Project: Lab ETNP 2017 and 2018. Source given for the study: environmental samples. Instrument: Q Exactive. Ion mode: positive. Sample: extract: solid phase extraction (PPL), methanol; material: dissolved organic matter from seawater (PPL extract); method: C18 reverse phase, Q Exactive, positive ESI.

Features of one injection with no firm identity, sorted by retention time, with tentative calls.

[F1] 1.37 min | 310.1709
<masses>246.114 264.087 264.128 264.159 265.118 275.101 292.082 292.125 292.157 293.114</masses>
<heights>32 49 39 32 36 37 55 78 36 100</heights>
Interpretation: Neutral losses: C2H6O to 264.128. No confident formula. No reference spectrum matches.

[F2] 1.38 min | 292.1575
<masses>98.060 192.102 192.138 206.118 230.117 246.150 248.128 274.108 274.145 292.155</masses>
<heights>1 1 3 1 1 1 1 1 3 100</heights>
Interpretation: Low-mass fragments fit 98.060 C5H8NO+. No confident formula. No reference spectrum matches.

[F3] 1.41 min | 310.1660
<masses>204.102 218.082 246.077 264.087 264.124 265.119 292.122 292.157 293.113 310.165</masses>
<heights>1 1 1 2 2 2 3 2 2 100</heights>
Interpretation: Neutral losses: C2H6O to 264.124. No confident formula. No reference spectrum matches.

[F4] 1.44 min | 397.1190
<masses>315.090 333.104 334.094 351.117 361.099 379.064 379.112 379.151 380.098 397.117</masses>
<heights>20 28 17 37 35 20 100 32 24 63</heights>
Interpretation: Neutral losses: 2 H2O to 361.099, CH2O2 + H2O to 333.104. No confident formula. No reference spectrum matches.

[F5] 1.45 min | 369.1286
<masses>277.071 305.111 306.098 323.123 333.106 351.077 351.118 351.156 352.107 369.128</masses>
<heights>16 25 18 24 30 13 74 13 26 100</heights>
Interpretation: Neutral losses: H2O to 351.118, CH2O2 to 323.123. No confident formula. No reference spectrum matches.

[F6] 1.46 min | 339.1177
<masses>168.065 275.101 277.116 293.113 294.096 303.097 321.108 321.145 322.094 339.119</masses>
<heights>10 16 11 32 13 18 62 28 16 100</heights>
<ion>"C8H10NO3+" "C11H17NO7+•" "" "C14H17N2O5+ loss of CH2O2" "" "C15H15N2O5+ loss of 2 H2O" "C15H17N2O6+ loss of H2O" "" "" "precursor"</ion>
Interpretation: Likely formula C15H18N2O7 ([M+H]+, ion C15H19N2O7+).

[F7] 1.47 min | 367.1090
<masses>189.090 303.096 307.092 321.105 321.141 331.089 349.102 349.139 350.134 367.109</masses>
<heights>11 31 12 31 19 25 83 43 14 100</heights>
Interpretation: Neutral losses: 2 H2O to 331.089. No confident formula. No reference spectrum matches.

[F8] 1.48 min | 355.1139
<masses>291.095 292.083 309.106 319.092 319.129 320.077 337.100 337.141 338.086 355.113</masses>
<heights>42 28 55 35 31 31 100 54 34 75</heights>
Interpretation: Neutral losses: H2O + NH3 to 320.077, 2 H2O to 319.092. No confident formula. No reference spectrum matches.

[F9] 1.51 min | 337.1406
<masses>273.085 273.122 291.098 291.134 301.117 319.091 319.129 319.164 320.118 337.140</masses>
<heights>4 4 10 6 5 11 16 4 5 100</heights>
<ion>"" "C15H17N2O3+ loss of CH2O2 + H2O" "C14H15N2O5+ loss of C2H6O" "C15H19N2O4+ loss of CH2O2" "C16H17N2O4+ loss of 2 H2O" "" "C16H19N2O5+ loss of H2O" "" "" "precursor"</ion>
Interpretation: Ion formula probably C16H21N2O6+.

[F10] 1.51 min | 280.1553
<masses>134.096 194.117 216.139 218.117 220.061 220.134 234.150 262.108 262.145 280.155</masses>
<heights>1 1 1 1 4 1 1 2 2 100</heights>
<ion>"C9H12N+" "" "C14H18NO+ loss of CH2O2 + H2O" "C13H16NO2+ loss of C2H6O2" "" "C13H18NO2+ loss of C2H4O2" "C14H20NO2+ loss of CH2O2" "" "C15H20NO3+ loss of H2O" "precursor"</ion>
Interpretation: Ion formula probably C15H22NO4+.

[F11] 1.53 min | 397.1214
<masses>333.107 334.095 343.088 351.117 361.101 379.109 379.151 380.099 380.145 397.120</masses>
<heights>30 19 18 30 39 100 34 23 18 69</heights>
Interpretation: Neutral losses: 2 H2O to 361.101, CH2O2 to 351.117. No confident formula. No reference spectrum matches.

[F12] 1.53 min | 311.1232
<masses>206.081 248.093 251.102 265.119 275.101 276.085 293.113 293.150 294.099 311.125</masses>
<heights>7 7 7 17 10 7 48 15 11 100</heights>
<ion>"C11H12NO3+" "" "C12H15N2O4+ loss of C2H4O2" "C13H17N2O4+ loss of CH2O2" "C14H15N2O4+ loss of 2 H2O" "" "C14H17N2O5+ loss of H2O" "" "" "precursor"</ion>
Interpretation: Likely formula C14H18N2O6 ([M+H]+, ion C14H19N2O6+).

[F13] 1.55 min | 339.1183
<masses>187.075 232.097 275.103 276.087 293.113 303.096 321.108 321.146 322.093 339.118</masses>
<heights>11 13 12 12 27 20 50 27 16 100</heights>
<ion>"C12H11O2+" "C13H14NO3+" "C14H15N2O4+ loss of CH2O2 + H2O" "C14H14NO5+ loss of CH5NO2" "C14H17N2O5+ loss of CH2O2" "" "C15H17N2O6+ loss of H2O" "" "C15H16NO7+ loss of NH3" "precursor"</ion>
Interpretation: Likely formula C15H18N2O7 ([M+H]+, ion C15H19N2O7+).

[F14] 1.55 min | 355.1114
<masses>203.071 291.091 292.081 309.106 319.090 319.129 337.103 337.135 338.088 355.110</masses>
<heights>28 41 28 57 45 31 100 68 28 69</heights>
<ion>"" "" "C14H14NO6+ loss of CH5NO2" "" "" "" "C15H17N2O7+ loss of H2O" "" "C15H16NO8+ loss of NH3" "precursor"</ion>
Interpretation: Likely formula C15H18N2O8 ([M+H]+, ion C15H19N2O8+).

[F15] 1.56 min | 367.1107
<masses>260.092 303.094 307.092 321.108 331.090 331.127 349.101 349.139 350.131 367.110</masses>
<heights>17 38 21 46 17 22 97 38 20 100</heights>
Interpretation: Neutral losses: H2O to 349.101, 2 H2O to 331.090, CH2O2 + H2O to 303.094. No confident formula. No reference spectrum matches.
